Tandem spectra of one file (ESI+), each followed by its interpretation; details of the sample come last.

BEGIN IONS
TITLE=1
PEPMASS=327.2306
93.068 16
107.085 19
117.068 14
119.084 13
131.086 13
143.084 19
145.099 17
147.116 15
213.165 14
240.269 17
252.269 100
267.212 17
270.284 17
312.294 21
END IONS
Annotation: Tentative composition C22H31O2+. Some main peaks are unassigned, so the spectrum may be mixed. RT = 6.8 min

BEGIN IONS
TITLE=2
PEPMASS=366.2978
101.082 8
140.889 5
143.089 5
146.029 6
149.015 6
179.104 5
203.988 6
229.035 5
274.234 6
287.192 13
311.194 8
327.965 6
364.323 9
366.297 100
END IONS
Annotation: Composition C20H41NNaO3+; not identified further. This ion alone may not settle the call. RT = 7.2 min

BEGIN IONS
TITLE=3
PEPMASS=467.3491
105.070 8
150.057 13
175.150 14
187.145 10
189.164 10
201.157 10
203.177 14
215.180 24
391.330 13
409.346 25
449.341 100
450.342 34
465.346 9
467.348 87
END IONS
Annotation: Small ions: 105.070 C8H9+. No formula scored well. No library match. RT = 8.4 min

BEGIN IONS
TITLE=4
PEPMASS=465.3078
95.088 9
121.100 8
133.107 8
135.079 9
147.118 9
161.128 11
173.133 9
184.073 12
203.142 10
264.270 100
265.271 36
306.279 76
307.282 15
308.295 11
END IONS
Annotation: Tentative composition C22H46N2O6P+. RT = 5.9 min

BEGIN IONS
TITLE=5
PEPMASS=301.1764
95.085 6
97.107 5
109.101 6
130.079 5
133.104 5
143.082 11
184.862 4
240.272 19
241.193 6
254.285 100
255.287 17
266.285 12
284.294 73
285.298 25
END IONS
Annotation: Small ions: 109.101 C8H13+, 95.085 C7H11+. No formula scored well. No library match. RT = 6.1 min

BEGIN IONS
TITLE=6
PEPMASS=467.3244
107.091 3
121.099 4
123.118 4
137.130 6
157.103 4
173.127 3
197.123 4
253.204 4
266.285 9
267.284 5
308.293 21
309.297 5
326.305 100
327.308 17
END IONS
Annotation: Likely the lipid PE-Cer 20:0;O2 (C22H47N2O6P, [M+H]+). RT = 6.1 min.
Fragment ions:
  326.305 C20H40NO2+ (C2H8NO4P lost)
  308.293 C20H38NO+ (C2H10NO5P lost)
  266.285 C18H36N+

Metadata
Sample origin: Mus musculus
Acquired on: impact
Study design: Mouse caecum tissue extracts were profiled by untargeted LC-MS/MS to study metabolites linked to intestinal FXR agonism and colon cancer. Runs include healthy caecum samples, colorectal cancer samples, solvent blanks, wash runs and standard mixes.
This injection: health: healthy; material: caecum tissue; method: C18 RP-UHPLC, Bruker Maxis Impact, positive ESI; extract: methanol-water (1:1)
Title: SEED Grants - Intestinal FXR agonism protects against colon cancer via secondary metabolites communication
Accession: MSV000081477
